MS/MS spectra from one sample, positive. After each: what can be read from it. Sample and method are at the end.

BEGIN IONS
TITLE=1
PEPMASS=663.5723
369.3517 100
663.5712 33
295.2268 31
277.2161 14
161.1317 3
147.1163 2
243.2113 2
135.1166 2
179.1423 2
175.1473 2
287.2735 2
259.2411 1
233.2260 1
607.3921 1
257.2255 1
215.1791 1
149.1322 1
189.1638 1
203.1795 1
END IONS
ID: C45H75O3+; most likely C45H74O3 as [M+H]+. No structure assigned. Class: Steroids and steroid derivatives. Observed at 9.5 min.
Assigned peaks: m/z 277.2161 C18H29O2+; m/z 295.2268 C18H31O3+; m/z 369.3517 C27H45+; m/z 663.5712 precursor
Candidates for C45H74O3 [M+H]+, with the chance of each: 14% CCCCCc1oc(CCCCCCC(=O)OC2CCC3(C)C(=CCC4C3CCC3(C)C(C(C)CCCC(C)C)CCC43)C2)c(C)c1C; 86% something else

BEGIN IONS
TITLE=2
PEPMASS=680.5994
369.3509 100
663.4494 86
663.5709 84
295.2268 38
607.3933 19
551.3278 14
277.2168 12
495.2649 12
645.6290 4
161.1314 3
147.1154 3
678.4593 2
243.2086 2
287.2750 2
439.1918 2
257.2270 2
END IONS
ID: Tentatively CCCc1oc(CCCCCCCCC(=O)OC2CCC3(C)C(=CCC4C3CCC3(C)C(C(C)CCCC(C)C)CCC43)C2)c(C)c1C or a related isomer (C45H74O3, [M+NH4]+). Observed at 9.5 min.
Assigned peaks: m/z 277.2168 C18H29O2+; m/z 295.2268 C18H31O3+; m/z 369.3509 C27H45+; m/z 663.5709 C45H75O3+ loss of NH3

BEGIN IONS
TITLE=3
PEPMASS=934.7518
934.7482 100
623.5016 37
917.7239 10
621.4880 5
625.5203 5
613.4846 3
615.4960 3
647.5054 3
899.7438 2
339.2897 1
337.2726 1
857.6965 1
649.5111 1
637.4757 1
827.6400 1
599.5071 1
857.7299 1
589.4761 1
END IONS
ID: C59H100NO7+; most likely C59H96O7 as [M+NH4]+. No structure assigned. Observed at 9.6 min.
Assigned peaks: m/z 339.2897 C21H39O3+; m/z 613.4846 C39H65O5+; m/z 615.4960 C39H67O5+; m/z 621.4880 C41H65O4+; m/z 623.5016 C41H67O4+; m/z 625.5203 C41H69O4+; m/z 647.5054 C43H67O4+; m/z 917.7239 C59H97O7+ loss of NH3; m/z 934.7482 precursor

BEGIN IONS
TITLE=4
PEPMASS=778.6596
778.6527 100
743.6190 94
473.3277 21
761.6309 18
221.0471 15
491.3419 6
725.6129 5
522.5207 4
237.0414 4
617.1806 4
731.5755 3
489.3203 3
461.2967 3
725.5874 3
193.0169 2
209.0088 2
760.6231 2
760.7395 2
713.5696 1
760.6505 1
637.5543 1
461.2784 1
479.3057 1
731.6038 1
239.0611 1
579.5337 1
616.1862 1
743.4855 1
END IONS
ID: Neutral losses: NH3 to 761.6309, H2O + NH3 to 743.6190. Observed at 9.7 min.

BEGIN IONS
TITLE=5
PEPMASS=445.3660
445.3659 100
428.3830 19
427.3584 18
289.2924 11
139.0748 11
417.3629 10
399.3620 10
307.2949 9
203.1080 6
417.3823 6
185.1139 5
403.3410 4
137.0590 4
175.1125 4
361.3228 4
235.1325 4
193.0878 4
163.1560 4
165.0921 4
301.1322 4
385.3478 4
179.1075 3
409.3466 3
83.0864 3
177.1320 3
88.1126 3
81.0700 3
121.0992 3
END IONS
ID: Tentative composition C29H49O3+. A better scan would help confirm this. Observed at 10.0 min.

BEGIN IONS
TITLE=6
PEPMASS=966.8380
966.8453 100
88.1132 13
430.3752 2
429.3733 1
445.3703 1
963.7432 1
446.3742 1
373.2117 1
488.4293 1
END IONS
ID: Tentative composition C62H110NO6+. What was isolated is the M+2 isotope of that ion. Observed at 10.1 min.

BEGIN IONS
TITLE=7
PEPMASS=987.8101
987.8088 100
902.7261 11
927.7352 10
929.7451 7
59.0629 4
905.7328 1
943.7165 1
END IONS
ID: Tentatively the lipid PS O-50:2 (C56H108NO9P, [M+NH4]+). A better scan would help confirm this. Observed at 10.2 min.
Assigned peaks: m/z 902.7261 C51H101NO9P+ loss of C5H11N; m/z 927.7352 C54H104O9P+ loss of C2H8N2; m/z 987.8088 precursor

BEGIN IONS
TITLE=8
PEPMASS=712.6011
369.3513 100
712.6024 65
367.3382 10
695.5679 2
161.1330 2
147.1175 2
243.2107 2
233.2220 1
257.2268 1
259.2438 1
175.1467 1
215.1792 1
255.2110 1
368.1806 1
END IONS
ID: Tentative composition C49H78NO2+. Observed at 10.4 min.
Assigned peaks: m/z 369.3513 C27H45+; m/z 712.6024 precursor

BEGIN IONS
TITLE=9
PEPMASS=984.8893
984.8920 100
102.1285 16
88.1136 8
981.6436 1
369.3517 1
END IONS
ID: Tentative composition C63H118NO6+. A better scan would help confirm this. Observed at 10.5 min.

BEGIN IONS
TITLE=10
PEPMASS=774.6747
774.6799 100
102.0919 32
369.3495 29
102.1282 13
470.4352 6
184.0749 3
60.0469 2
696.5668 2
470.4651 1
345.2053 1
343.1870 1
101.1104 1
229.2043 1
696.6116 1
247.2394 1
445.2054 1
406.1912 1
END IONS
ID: Fragments with one fitting formula: 102.1282 C6H16N+, 102.0919 C5H12NO+. Observed at 10.6 min.

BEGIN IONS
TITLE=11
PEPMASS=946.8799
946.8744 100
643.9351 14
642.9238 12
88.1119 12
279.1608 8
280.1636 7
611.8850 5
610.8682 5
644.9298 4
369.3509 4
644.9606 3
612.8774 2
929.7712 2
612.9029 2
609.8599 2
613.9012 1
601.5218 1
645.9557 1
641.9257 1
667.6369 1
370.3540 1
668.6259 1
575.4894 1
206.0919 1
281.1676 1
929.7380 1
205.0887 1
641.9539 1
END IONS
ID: Tentative composition C60H116NO6+. A better scan would help confirm this. Observed at 10.7 min.

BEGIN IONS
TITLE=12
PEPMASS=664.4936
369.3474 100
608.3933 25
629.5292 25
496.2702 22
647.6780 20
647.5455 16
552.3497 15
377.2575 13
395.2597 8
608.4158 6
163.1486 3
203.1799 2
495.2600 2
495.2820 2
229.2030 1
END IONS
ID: Tentative composition C39H70NO5S+. A better scan would help confirm this. Observed at 10.8 min.

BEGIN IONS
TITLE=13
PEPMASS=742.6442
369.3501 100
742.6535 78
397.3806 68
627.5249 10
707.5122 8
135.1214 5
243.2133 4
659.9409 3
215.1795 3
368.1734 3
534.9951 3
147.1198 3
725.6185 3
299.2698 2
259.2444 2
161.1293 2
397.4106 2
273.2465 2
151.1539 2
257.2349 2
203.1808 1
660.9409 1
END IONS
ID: Tentatively the lipid CE 24:6 (C51H80O2, [M+NH4]+). A better scan would help confirm this. Observed at 10.8 min.
Assigned peaks: m/z 369.3501 C27H45+; m/z 397.3806 C29H49+; m/z 742.6535 precursor

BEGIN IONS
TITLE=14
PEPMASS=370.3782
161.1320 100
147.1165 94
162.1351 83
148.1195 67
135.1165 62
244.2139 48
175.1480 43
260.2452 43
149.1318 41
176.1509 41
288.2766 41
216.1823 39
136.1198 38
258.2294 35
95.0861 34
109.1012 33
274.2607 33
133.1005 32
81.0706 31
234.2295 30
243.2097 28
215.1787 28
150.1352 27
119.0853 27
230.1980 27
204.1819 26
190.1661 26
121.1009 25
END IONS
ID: Fragments with one fitting formula: 161.1320 C12H17+, 149.1318 C11H17+, 147.1165 C11H15+, 135.1165 C10H15+, 133.1005 C10H13+, 121.1009 C9H13+, 119.0853 C9H11+, 109.1012 C8H13+, 95.0861 C7H11+, 81.0706 C6H9+. Observed at 10.8 min.

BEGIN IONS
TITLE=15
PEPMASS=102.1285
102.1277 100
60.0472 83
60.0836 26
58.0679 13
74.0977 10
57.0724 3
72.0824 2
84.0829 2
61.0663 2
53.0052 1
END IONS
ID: Tentative composition C6H16N+. May be an in-source fragment. Observed at 11.0 min.

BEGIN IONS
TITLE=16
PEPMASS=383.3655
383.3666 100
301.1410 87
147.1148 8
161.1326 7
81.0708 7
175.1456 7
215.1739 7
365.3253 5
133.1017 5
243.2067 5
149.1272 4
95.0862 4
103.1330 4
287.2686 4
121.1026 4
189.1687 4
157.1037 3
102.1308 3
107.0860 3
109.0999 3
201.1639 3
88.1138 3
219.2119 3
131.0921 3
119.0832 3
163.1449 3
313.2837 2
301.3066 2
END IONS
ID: Tentative composition C28H47+. A better scan would help confirm this. Observed at 11.0 min.

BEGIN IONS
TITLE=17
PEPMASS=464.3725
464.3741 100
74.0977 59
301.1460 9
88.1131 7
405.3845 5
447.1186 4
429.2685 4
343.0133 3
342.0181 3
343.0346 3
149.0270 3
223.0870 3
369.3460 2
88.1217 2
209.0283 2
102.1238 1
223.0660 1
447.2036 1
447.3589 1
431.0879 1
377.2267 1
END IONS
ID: Tentative composition C28H50NO4+. A better scan would help confirm this. Observed at 11.0 min.

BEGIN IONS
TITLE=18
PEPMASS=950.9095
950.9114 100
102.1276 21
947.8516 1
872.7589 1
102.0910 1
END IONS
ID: Tentative composition C60H120NO6+. A better scan would help confirm this. Observed at 11.0 min.

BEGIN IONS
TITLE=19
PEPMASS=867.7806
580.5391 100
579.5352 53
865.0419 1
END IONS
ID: Tentative composition C55H104NaO5+. Observed at 11.1 min.

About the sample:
Species: Mus musculus
Sample: treatment: high-fat diet; strain: C57BL/6; time: 16 weeks of age; material: plasma
Dataset: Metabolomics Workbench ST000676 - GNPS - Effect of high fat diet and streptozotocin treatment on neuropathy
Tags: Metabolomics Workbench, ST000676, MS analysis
